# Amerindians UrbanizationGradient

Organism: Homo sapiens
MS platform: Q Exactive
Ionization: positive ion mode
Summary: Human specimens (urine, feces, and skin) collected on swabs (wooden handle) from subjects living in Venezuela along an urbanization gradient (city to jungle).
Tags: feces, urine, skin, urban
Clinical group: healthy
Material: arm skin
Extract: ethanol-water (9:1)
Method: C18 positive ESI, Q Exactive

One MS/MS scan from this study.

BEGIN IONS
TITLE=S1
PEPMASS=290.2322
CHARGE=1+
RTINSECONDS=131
71.0495 28 C4H7O+
81.0701 53 C6H9+
85.0650 26 C5H9O+
99.0442 43 C5H7O2+
102.0914 54
111.0804 44 C7H11O+
123.0803 31
123.1170 61 C9H15+
125.0597 39 C7H9O2+
145.0497 29 C6H9O4+
154.1228 46 C9H16NO+
167.1073 26
195.1015 58
202.1079 67
209.1183 28
209.1538 77 C13H21O2+
237.1121 100
255.1228 81
END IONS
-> Ion formula probably C15H32NO4+. This scan alone may not settle the call. Confidence 0.73.
